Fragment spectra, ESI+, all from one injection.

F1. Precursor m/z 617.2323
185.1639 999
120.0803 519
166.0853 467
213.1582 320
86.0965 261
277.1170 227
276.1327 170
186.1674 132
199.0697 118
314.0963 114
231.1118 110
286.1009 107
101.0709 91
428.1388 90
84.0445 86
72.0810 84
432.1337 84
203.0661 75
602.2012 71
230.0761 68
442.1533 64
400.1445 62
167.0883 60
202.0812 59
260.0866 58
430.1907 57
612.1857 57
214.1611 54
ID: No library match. No confident formula. By mass alone: 101.0709 C4H9N2O+, 86.0965 C5H12N+, 84.0445 C4H6NO+, 72.0810 C4H10N+. Commonly read as 86.0965 (leucine or isoleucine immonium), though other structures fit. Retention time: 191 s.

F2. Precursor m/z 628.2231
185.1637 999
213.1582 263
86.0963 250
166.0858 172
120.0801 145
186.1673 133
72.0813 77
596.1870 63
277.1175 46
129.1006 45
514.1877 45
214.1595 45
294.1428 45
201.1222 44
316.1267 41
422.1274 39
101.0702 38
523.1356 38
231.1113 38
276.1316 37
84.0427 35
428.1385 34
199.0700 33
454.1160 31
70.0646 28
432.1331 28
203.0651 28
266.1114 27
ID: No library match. No confident formula. By mass alone: 86.0963 C5H12N+, 72.0813 C4H10N+. Commonly read as 86.0963 (leucine or isoleucine immonium), though other structures fit. Retention time: 192 s.

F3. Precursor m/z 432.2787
133.0857 999 C6H13O3+ (*CCOCCOCCO)
89.0600 873 C4H9O2+ (*CCOCCO)
177.1115 326 C8H17O4+ (*CCOCCOCCOCCO)
415.2529 90 C18H39O10+ loss of NH3
134.0890 75
87.0435 59 C4H7O2+
90.0631 51
221.1370 34
178.1153 33
327.1996 31
416.2544 29
371.2260 27
131.0708 24
110.0712 21
129.1022 21
ID: Likely Nonaethylene glycol, OCCOCCOCCOCCOCCOCCOCCOCCOCCO (C18H38O10, [M+NH4]+). Class: Organooxygen compounds. Retention time: 193 s.
Structure candidates for C18H38O10 [M+NH4]+, most likely first: Nonaethylene glycol, OCCOCCOCCOCCOCCOCCOCCOCCOCCO, p=0.87 | not listed, p=0.13

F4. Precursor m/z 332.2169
173.1280 999 C8H17N2O2+ loss of C7H13NO3
86.0965 429 C5H12N+
128.1068 158 C7H14NO+
174.1314 88
110.0702 43
87.0555 40
201.1217 37
245.1854 25
87.1007 25
129.1026 24
132.1009 23
ID: [M+H]+ of C15H29N3O5; a weak lead is Ser-Ile-Leu, CCC(C)C(NC(=O)C(N)CO)C(=O)NC(CC(C)C)C(=O)O or something close to it. Class: Carboxylic acids and derivatives. Retention time: 193 s.
Structure candidates for C15H29N3O5 [M+H]+, most likely first: Ser-Ile-Ile, CCC(C)C(NC(=O)C(NC(=O)C(N)CO)C(C)CC)C(=O)O, p=0.16 | Ser-Ile-Leu, CCC(C)C(NC(=O)C(N)CO)C(=O)NC(CC(C)C)C(=O)O, p=0.10 | Ser-Leu-Leu, CC(C)CC(NC(=O)C(CC(C)C)NC(=O)C(N)CO)C(=O)O, p=0.04 | Ser-Leu-Ile, CCC(C)C(NC(=O)C(CC(C)C)NC(=O)C(N)CO)C(=O)O, p=0.04 | not listed, p=0.66

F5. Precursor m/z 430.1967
136.0755 999 C8H10NO+
192.1018 558 C11H14NO2+
166.0858 263 C9H12NO2+
237.1230 211 C12H17N2O3+ loss of C10H11NO3
187.1435 189 C9H19N2O2+
120.0809 141 C8H10N+
267.1336 137 C13H19N2O4+ loss of C9H9NO2
137.0794 91
193.1048 87
202.0857 74 C12H12NO2+
215.1381 66 C10H19N2O3+
119.0489 53 C8H7O+
110.0713 46 C5H8N3+
89.0595 44
133.0855 43
175.0853 42
91.0544 39
230.0800 37
238.1253 37
265.1173 37
221.1283 32
249.1238 30
129.1026 29
167.0892 28
268.1358 27
74.0603 26
116.0710 24
203.1180 20
ID: Likely Tyr-Thr-Phe, CC(O)C(NC(=O)C(N)Cc1ccc(O)cc1)C(=O)NC(Cc1ccccc1)C(=O)O or a close isomer (C22H27N3O6, [M+H]+). Retention time: 195 s.
Structure candidates for C22H27N3O6 [M+H]+, most likely first: Tyr-Thr-Phe, CC(O)C(NC(=O)C(N)Cc1ccc(O)cc1)C(=O)NC(Cc1ccccc1)C(=O)O, p=0.74 | not listed, p=0.26

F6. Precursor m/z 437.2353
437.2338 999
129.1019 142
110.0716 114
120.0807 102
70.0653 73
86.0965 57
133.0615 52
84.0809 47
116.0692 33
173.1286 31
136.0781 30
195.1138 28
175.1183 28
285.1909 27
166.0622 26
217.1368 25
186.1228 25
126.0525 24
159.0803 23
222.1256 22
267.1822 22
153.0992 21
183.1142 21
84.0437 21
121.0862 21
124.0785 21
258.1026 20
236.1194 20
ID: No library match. No confident formula. By mass alone: 120.0807 C8H10N+, 86.0965 C5H12N+, 84.0809 C5H10N+, 70.0653 C4H8N+. Commonly read as 120.0807 (phenylalanine immonium), 86.0965 (leucine or isoleucine immonium), 84.0809 (lysine or pipecolate immonium), though other structures fit. Retention time: 195 s.

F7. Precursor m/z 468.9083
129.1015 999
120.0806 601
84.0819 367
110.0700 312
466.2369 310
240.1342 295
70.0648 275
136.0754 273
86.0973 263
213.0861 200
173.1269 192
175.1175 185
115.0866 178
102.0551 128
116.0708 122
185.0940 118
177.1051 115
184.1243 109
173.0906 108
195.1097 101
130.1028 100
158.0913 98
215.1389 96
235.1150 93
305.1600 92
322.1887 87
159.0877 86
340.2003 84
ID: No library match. No confident formula. By mass alone: 120.0806 C8H10N+, 116.0708 C5H10NO2+, 115.0866 C5H11N2O+, 102.0551 C4H8NO2+, 86.0973 C5H12N+, 84.0819 C5H10N+, 70.0648 C4H8N+. Commonly read as 120.0806 (phenylalanine immonium), 86.0973 (leucine or isoleucine immonium), 84.0819 (lysine or pipecolate immonium), though other structures fit. Retention time: 195 s.

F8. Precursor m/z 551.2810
266.1134 999 C12H16N3O4+
335.1707 273
129.1022 242 C6H13N2O+
363.1658 225 C17H23N4O5+ loss of C8H16N2O3
279.1332 220
70.0661 166 C4H8N+
184.1271 138
267.1143 136
286.1754 131
183.0757 103
383.2281 103
136.0773 94
120.0803 84 C8H10N+
448.2553 82 C22H34N5O5+ loss of C3H5NO3
270.1914 72 C12H24N5O2+
281.1787 67
167.1171 67
238.1190 62 C11H16N3O3+
84.0806 58 C5H10N+
367.2454 58
110.0703 57
213.0857 55
84.0452 55 C4H6NO+
233.1520 53 C11H17N6+
364.1719 50
211.1431 49
280.2016 49 C15H26N3O2+
183.1495 49 C10H19N2O+
ID: Likely formula C25H38N6O8 ([M+H]+, ion C25H39N6O8+). A better scan would help confirm this. Retention time: 195 s.

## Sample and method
Source: Homo sapiens
Mass spectrometer: maXis
This injection: material: saliva; extract: methanol; time: time point 3
Dataset: SEED - Saliva Metabolomics
MassIVE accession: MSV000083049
